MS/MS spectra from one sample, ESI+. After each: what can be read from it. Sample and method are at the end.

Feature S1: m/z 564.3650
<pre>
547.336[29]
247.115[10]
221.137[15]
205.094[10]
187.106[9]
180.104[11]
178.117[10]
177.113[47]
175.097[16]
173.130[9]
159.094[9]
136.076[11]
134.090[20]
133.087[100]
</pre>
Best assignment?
Neutral losses: NH3 to 547.336. No formula scored well. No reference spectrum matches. RT = 238 s

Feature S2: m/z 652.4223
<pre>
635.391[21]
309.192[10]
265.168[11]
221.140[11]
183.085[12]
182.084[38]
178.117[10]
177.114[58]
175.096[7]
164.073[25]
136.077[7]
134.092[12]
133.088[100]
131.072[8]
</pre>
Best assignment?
Neutral losses: NH3 to 635.391. Fragments with one fitting formula: 136.077 C8H10NO+. No formula scored well. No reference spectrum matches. RT = 253 s

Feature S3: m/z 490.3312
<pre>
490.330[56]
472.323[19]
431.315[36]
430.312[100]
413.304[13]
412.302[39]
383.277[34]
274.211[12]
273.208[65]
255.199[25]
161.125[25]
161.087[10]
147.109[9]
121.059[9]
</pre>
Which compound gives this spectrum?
Neutral losses: H2O to 472.323, C2H4O2 to 430.312. No formula scored well. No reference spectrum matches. RT = 368 s

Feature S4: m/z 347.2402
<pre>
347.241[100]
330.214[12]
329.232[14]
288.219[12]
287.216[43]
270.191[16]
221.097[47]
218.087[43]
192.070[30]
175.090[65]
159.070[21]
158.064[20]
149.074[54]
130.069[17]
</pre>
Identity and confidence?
Neutral losses: NH3 to 330.214. No formula scored well. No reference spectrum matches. RT = 427 s

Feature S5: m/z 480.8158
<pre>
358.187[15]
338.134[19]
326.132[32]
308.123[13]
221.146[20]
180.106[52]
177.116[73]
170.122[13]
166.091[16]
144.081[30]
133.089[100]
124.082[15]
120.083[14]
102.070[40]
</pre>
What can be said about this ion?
Fragments with one fitting formula: 144.081 C10H10N+. No formula scored well. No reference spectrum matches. RT = 292 s

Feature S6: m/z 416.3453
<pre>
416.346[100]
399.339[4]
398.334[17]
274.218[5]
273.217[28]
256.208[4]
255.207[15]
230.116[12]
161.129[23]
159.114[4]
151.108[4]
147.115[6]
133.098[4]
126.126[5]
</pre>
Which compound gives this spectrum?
Neutral losses: H2O to 398.334. Formula candidates: C22H46N3O4+ 0.75. If right, neutral C22H45N3O4, [M+H]+. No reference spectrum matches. RT = 411 s

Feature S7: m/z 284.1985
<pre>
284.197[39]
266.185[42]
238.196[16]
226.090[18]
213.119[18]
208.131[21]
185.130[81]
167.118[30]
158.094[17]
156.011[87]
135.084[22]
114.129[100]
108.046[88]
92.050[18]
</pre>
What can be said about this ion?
Fragments with one fitting formula: 92.050 C6H6N+. No formula scored well. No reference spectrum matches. RT = 234 s

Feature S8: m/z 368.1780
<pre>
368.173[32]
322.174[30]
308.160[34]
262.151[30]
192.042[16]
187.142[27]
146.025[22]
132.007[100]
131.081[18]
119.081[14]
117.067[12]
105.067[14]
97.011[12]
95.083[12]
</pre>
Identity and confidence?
Neutral losses: CH2O2 to 322.174. Fragments with one fitting formula: 131.081 C5H11N2O2+. No formula scored well. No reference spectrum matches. RT = 395 s

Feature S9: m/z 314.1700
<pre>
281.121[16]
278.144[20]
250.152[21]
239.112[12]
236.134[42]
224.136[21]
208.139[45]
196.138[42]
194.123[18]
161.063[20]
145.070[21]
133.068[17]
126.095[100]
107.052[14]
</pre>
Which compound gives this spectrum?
Neutral losses: CH2O2 + H2O to 250.152. No formula scored well. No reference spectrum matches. RT = 268 s

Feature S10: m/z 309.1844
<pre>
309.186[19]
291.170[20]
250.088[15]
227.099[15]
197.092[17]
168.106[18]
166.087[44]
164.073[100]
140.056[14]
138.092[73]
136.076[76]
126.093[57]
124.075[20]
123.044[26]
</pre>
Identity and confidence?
Formula candidates: C13H29N2O4S+ 0.12. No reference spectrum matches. RT = 251 s

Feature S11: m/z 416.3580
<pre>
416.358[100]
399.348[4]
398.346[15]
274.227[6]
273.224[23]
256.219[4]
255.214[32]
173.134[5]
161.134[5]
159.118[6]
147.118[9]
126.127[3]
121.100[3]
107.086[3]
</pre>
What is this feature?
Neutral losses: H2O to 398.346. Fragments with one fitting formula: 126.127 C8H16N+, 107.086 C8H11+. No formula scored well. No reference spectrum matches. RT = 422 s

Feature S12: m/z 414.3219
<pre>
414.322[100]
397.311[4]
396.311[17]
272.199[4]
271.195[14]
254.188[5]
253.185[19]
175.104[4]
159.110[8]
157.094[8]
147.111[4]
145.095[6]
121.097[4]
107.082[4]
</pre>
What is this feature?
Neutral losses: H2O to 396.311. No formula scored well. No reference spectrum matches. RT = 402 s

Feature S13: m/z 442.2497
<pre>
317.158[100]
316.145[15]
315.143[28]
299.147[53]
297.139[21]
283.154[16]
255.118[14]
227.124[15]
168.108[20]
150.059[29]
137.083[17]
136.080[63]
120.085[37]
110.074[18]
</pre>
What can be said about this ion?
No formula scored well. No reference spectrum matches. RT = 270 s

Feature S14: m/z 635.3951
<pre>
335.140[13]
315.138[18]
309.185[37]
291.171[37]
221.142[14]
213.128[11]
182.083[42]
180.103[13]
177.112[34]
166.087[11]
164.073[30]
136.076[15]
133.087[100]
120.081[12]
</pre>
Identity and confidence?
Fragments with one fitting formula: 136.076 C8H10NO+, 120.081 C8H10N+. No formula scored well. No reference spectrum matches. RT = 253 s

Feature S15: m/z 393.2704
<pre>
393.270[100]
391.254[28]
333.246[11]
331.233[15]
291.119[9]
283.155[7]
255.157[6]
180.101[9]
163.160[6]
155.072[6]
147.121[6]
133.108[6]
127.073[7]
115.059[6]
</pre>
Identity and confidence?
No formula scored well. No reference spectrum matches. RT = 429 s

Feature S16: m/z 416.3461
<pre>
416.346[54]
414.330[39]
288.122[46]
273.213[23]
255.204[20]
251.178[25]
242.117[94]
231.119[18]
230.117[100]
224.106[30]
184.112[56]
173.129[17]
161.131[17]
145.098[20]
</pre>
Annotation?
No formula scored well. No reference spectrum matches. RT = 407 s

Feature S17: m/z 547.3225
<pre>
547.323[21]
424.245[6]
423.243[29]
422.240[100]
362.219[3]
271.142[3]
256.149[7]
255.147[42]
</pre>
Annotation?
C32H43N4O4+; most likely C32H42N4O4 as [M+H]+. No structure assigned. Confidence 0.80. RT = 413 s

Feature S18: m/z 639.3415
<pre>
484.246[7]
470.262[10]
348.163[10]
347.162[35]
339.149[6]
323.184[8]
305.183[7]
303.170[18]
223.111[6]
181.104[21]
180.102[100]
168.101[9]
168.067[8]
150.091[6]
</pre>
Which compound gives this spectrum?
Ion formula probably C34H47N4O8+. A better scan would help confirm this. Confidence 0.66. RT = 393 s

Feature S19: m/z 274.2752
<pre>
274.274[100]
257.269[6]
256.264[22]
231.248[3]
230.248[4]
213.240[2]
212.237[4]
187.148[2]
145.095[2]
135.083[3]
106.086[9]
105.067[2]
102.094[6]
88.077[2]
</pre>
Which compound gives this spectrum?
Neutral losses: H2O to 256.264. Ion formula probably C16H36NO2+. Confidence 0.84. RT = 421 s.
Chance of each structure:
Palmitic acid, CCCCCCCCCCCCCCCC(=O)O as [M+NH4]+ 10%
Lauryldiethanolamine, CCCCCCCCCCCCN(CCO)CCO as [M+H]+ 8%
something else 82%

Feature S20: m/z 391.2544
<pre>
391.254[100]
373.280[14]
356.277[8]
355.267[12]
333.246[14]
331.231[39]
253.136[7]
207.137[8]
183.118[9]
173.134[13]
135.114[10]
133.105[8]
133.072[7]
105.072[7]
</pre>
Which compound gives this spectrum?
Neutral losses: C2H4O2 to 331.231. No formula scored well. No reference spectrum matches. RT = 428 s

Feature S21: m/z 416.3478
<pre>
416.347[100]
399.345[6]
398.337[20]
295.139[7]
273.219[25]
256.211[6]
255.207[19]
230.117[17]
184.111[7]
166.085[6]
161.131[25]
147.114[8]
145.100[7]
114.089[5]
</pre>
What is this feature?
Neutral losses: H2O to 398.337. Tentatively Tomatidine, CC1CCC2(NC1)OC1CC3C4CCC5CC(O)CCC5(C)C4CCC3(C)C1C2C (C27H45NO2, [M+H]+). Confidence 0.65. RT = 413 s.
Chance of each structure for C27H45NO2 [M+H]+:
Tomatidine, CC1CCC2(NC1)OC1CC3C4CCC5CC(O)CCC5(C)C4CCC3(C)C1C2C 65%
CC1=C(CCC(C)CN)OC2CC3C4CCC5CC(O)CCC5(C)C4CCC3(C)C12 4%
COC1CCC2C(CCC3C2CCC2(C)C3CC3OC4(CCC(C)CN4)C(C)C32)C1 3%
something else 28%

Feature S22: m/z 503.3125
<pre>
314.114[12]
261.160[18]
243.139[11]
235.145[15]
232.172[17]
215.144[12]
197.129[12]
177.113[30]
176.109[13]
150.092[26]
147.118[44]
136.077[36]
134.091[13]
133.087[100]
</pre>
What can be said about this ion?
Fragments with one fitting formula: 150.092 C9H12NO+. No formula scored well. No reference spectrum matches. RT = 229 s

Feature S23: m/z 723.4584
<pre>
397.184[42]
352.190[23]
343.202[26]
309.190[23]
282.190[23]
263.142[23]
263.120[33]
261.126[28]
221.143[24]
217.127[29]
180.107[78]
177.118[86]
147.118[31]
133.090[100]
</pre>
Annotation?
Fragments with one fitting formula: 147.118 C11H15+. No formula scored well. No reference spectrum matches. RT = 266 s

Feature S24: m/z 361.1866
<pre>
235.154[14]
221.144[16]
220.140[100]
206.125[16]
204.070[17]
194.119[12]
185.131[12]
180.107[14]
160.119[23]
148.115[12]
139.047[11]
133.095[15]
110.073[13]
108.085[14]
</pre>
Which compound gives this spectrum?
No formula scored well. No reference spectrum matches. RT = 276 s

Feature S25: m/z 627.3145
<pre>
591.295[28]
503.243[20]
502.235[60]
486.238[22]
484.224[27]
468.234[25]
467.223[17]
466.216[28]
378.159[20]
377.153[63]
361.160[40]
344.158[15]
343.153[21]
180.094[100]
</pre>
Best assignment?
Neutral losses: 2 H2O to 591.295. Formula candidates: C36H43N4O6+ 0.15. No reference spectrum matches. RT = 373 s

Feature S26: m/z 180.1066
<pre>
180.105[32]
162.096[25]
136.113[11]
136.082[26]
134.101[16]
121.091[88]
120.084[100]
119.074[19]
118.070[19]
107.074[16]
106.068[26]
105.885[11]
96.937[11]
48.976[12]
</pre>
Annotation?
Neutral losses: H2O to 162.096, CH2O2 to 134.101, C2H4O2 to 120.084. No formula scored well. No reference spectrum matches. RT = 265 s

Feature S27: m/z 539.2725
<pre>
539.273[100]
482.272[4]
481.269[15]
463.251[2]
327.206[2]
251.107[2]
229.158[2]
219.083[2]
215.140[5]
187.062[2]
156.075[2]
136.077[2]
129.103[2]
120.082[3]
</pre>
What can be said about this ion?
Fragments with one fitting formula: 136.077 C8H10NO+, 120.082 C8H10N+. Often a marker: 120.082 (phenylalanine immonium); isomers are possible. No formula scored well. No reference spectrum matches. RT = 232 s

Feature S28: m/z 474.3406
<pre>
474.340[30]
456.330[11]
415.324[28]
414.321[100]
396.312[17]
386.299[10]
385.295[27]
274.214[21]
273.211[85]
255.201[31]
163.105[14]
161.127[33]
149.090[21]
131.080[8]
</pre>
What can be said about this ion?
Neutral losses: H2O to 456.330, C2H4O2 to 414.321. Fragments with one fitting formula: 131.080 C5H11N2O2+. No formula scored well. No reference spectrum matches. RT = 402 s

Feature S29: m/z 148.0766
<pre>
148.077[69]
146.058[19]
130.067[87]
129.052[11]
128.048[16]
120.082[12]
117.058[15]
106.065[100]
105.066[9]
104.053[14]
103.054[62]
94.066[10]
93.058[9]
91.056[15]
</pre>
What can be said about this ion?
Neutral losses: H2O to 130.067, CO to 120.082, C2H2O to 106.065, CH3NO to 103.054. Fragments with one fitting formula: 120.082 C8H10N+, 106.065 C7H8N+, 103.054 C8H7+. No formula scored well. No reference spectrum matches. RT = 233 s

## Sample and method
Organisms in the study include: Homo sapiens, Rattus norvegicus
Mass spectrometer: maXis
Preparation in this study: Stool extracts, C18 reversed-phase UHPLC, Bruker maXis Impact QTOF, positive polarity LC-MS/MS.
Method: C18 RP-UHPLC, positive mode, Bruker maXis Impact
Material: stool
Title: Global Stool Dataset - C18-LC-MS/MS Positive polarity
